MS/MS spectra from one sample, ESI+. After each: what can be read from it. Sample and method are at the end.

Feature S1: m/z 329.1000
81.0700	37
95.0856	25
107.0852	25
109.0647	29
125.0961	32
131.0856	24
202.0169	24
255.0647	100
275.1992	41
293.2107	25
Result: Low-mass fragments fit 125.0961 C8H13O+, 109.0647 C7H9O+, 81.0700 C6H9+. No confident formula. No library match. RT 3.6 min.

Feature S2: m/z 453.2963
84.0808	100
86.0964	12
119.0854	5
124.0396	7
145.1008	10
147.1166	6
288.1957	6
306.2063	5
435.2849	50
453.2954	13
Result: Precursor loses H2O to 435.2849. Ion formula probably C24H41N2O6+. A better scan would help confirm this. RT 3.6 min.

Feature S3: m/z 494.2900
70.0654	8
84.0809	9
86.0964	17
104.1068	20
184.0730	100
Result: Ion formula probably C23H45NO8P+. A better scan would help confirm this. RT 3.6 min.

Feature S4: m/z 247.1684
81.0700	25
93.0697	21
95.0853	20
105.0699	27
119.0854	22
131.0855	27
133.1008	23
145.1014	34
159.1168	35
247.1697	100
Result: Low-mass fragments fit 159.1168 C12H15+, 145.1014 C11H13+, 131.0855 C10H11+. No confident formula. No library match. RT 3.6 min.

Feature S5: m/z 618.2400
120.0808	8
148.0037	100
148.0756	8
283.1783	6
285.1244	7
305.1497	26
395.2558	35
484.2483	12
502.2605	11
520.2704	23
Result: Assigned ions: 520.2704 C26H43NNaO6S+, 148.0756 C9H10NO+, 120.0808 C8H10N+. [M+Na]+ of C26H45NO10S2; a weak lead is CC(CCC(=O)NCCS(=O)(=O)O)C1CCC2C3C(OS(=O)(=O)O)C(O)C4CC(O)CCC4(C)C3CCC12C or something close to it. RT 3.6 min.

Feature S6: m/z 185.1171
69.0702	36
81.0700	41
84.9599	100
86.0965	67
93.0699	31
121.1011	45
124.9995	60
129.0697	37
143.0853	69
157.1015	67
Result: Precursor loses CH2O2 + H2O to 121.1011. Low-mass fragments fit 121.1011 C9H13+, 81.0700 C6H9+, 69.0702 C5H9+. No confident formula. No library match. RT 3.7 min.

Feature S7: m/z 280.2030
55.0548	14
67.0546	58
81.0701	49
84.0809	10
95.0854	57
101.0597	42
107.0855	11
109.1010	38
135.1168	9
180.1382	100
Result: Low-mass fragments fit 95.0854 C7H11+, 81.0701 C6H9+, 67.0546 C5H7+. No confident formula. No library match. RT 3.8 min.

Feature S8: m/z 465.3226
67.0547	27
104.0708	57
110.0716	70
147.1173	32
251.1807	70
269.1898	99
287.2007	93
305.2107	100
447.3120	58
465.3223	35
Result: Precursor loses H2O to 447.3120. Low-mass fragments fit 147.1173 C11H15+, 104.0708 C4H10NO2+, 67.0547 C5H7+. Formula candidates: C28H41N4O2+ (86% of fragment height). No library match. RT 3.8 min.

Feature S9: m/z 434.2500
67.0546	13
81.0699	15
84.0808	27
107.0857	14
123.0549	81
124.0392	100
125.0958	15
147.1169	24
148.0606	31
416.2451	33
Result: Low-mass fragments fit 147.1169 C11H15+, 124.0392 C6H6NO2+, 84.0808 C5H10N+. Often a marker: 84.0808 (lysine or pipecolate immonium); isomers are possible. No confident formula. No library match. RT 3.9 min.

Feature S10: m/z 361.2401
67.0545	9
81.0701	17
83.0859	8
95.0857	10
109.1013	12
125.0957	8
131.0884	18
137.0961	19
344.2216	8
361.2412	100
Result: Formula candidates: C19H37O4S+ (87% of fragment height). If right, neutral C19H36O4S, [M+H]+. Under C19H37O4S+: peaks explained: 137.0961 C9H13O+, 131.0884 C7H15S+, 109.1013 C8H13+, 81.0701 C6H9+. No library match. RT 3.9 min.

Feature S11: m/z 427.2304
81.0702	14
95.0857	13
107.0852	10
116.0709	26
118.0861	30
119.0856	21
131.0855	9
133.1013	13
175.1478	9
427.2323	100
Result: Low-mass fragments fit 119.0856 C9H11+, 118.0861 C5H12NO2+, 116.0709 C5H10NO2+. No confident formula. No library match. RT 4.0 min.

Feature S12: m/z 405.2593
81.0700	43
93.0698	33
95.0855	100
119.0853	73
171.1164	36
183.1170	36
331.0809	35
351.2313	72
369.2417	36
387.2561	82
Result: Low-mass fragments fit 119.0853 C9H11+, 95.0855 C7H11+, 81.0700 C6H9+. No confident formula. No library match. RT 4.0 min.

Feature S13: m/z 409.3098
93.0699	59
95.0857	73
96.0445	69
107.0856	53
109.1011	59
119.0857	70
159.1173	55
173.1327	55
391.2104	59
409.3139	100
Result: Low-mass fragments fit 119.0857 C9H11+, 96.0445 C5H6NO+, 95.0857 C7H11+. No confident formula. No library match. RT 4.0 min.

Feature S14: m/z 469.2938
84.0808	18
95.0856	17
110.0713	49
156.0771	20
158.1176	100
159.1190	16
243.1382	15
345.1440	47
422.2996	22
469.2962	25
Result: Low-mass fragments fit 158.1176 C8H16NO2+, 110.0713 C5H8N3+, 84.0808 C5H10N+. Often a marker: 110.0713 (histidine immonium), 84.0808 (lysine or pipecolate immonium); isomers are possible. No confident formula. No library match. RT 4.1 min.

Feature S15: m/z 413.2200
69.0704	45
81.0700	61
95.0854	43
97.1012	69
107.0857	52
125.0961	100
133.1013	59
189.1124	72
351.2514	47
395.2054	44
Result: Low-mass fragments fit 125.0961 C8H13O+, 97.1012 C7H13+, 81.0700 C6H9+. Formula candidates: C20H34N2O5P+ (86% of fragment height). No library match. RT 4.1 min.

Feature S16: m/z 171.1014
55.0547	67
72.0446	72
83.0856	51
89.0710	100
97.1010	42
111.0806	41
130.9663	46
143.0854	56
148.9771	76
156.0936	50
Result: Precursor loses C2H4O2 to 111.0806, C2H2O3 to 97.1010. Composition C9H15O3+; not identified further. A better scan would help confirm this. RT 4.1 min.

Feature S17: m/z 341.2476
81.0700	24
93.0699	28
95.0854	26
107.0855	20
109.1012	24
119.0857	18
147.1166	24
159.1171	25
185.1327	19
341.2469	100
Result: Low-mass fragments fit 159.1171 C12H15+, 95.0854 C7H11+, 93.0699 C7H9+. No confident formula. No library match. RT 4.2 min.

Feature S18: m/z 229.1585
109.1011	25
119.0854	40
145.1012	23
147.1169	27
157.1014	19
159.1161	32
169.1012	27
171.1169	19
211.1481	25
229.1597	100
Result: Precursor loses H2O to 211.1481. Low-mass fragments fit 159.1161 C12H15+, 147.1169 C11H15+, 119.0854 C9H11+. No confident formula. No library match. RT 4.2 min.

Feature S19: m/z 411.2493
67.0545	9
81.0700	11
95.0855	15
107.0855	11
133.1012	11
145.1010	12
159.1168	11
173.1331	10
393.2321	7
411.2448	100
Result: Low-mass fragments fit 145.1010 C11H13+, 107.0855 C8H11+, 95.0855 C7H11+. Formula candidates: C21H35N2O6+ (91% of fragment height). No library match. RT 4.2 min.

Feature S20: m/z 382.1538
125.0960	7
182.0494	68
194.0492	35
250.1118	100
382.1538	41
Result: Precursor loses C5H8O4 to 250.1118. Fragments: 194.0492 C7H8N5S+, 182.0494 C6H8N5S+, 125.0960 C8H13O+. [M+H]+ of C16H23N5O4S, probably CSc1nc(NCC=C(C)C)c2ncn(C3OC(CO)C(O)C3O)c2n1. RT 4.3 min.
Structure candidates for C16H23N5O4S [M+H]+, most likely first: 0.74 CSc1nc(NCC=C(C)C)c2ncn(C3OC(CO)C(O)C3O)c2n1; 0.26 other

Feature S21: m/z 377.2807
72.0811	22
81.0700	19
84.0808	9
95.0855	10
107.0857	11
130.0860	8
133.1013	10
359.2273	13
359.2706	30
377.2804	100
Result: Precursor loses H2O to 359.2706. Ion formula probably C22H37N2O3+. A better scan would help confirm this. RT 4.3 min.

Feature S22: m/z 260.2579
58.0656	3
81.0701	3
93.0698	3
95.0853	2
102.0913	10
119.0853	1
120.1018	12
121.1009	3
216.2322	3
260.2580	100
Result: Assigned ions: 121.1009 C9H13+, 120.1018 C5H14NO2+, 102.0913 C5H12NO+. Ion C15H34NO2+, likely [M+H]+ of C15H33NO2; structure open. RT 4.3 min.

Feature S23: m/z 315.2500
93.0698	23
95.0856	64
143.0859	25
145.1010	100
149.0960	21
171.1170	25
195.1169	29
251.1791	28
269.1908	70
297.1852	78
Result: Low-mass fragments fit 95.0856 C7H11+, 93.0698 C7H9+. No confident formula. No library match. RT 4.4 min.

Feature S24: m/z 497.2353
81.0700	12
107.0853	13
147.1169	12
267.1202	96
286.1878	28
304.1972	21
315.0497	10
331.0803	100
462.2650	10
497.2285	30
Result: Low-mass fragments fit 147.1169 C11H15+, 107.0853 C8H11+, 81.0700 C6H9+. No confident formula. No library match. RT 4.4 min.

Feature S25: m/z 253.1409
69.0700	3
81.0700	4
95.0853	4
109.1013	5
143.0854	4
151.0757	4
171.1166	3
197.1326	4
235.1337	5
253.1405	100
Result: Ion formula probably C12H22NaO4+. A better scan would help confirm this. RT 4.4 min.
Structure candidates for C12H22O4 [M+Na]+, most likely first: 0.34 Dodecanedioic acid, O=C(O)CCCCCCCCCCC(=O)O; 0.66 other

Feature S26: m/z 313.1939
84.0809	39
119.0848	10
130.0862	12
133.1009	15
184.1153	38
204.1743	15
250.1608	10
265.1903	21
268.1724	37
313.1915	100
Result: Precursor loses CH3NO to 268.1724, CH4S to 265.1903. Low-mass fragments fit 133.1009 C10H13+, 130.0862 C6H12NO2+, 84.0809 C5H10N+. Often a marker: 84.0809 (lysine or pipecolate immonium); isomers are possible. Formula candidates: C16H29N2O2S+ (82% of fragment height). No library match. RT 4.5 min.

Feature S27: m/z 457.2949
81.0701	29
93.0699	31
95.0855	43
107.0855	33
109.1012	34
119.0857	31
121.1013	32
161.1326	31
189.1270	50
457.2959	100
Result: Low-mass fragments fit 109.1012 C8H13+, 107.0855 C8H11+, 95.0855 C7H11+. Formula candidates: C29H37N4O+ (96% of fragment height). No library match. RT 4.6 min.

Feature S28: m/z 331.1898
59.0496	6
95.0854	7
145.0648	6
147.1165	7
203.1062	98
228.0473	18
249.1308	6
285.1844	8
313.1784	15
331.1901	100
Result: Precursor loses H2O to 313.1784. Fragment formulas: 313.1784 C20H25O3+, 285.1844 C19H25O2+, 203.1062 C13H15O2+, 147.1165 C11H15+, 95.0854 C7H11+, 59.0496 C3H7O+. [M+H]+ of C20H26O4; a weak lead is 15-Hydroxy-7-oxodehydroabietic acid, CC(C)(O)c1ccc2c(c1)C(=O)CC1C(C)(C(=O)O)CCCC21C or something close to it. Class: Prenol lipids. RT 4.6 min.
Structure candidates for C20H26O4 [M+H]+, most likely first: 0.41 15-Hydroxy-7-oxodehydroabietic acid, CC(C)(O)c1ccc2c(c1)C(=O)CC1C(C)(C(=O)O)CCCC21C; 0.16 CC(C(=O)O)c1ccc2c(c1)CCC1C(C)(C(=O)O)CCCC21C; 0.07 CCc1c(C(=O)O)ccc2c1CCC1C(C)(C(=O)O)CCCC21C; 0.36 other

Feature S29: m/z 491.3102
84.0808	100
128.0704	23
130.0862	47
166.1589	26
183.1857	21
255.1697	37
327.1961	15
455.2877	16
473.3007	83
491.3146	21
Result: Precursor loses H2O to 473.3007. Peaks explained: 473.3007 C27H41N2O5+, 255.1697 C13H23N2O3+, 166.1589 C11H20N+, 130.0862 C6H12NO2+, 128.0704 C6H10NO2+, 84.0808 C5H10N+. Ion formula probably C27H43N2O6+. RT 4.6 min.

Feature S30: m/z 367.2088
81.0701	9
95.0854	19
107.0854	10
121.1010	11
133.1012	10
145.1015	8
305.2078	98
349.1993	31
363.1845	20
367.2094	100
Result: Precursor loses H2O to 349.1993. Ion formula probably C18H32NaO6+. A better scan would help confirm this. RT 4.7 min.

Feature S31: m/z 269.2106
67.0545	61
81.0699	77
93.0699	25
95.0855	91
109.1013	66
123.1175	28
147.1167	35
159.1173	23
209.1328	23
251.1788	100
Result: Fragments: 95.0855 C7H11+, 81.0699 C6H9+. Ion formula probably C16H29O3+. RT 4.7 min.

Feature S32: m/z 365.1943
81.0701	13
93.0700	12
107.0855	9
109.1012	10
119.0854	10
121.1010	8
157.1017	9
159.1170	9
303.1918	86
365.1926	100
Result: Low-mass fragments fit 109.1012 C8H13+, 93.0700 C7H9+, 81.0701 C6H9+. No confident formula. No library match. RT 4.7 min.

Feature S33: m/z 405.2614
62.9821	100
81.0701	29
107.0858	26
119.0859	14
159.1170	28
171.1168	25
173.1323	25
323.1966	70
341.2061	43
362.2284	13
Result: Low-mass fragments fit 159.1170 C12H15+, 107.0858 C8H11+, 81.0701 C6H9+. No confident formula. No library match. RT 4.8 min.

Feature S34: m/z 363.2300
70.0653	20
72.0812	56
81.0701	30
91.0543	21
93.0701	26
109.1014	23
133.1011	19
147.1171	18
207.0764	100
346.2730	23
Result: Low-mass fragments fit 93.0701 C7H9+, 81.0701 C6H9+, 72.0812 C4H10N+. No confident formula. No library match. RT 4.8 min.

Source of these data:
Species: Mus musculus
Instrument: Q Exactive
Latitude and longitude as deposited: 42.06 N, 87.67 W
Material: stool
Extract: methanol-water (1:1)
Time: post stress
Strain: C57BL/6N
Treatment: MV
Sleep: sleep deprivation
Method: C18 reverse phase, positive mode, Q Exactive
Study: ONR Primary - Stool
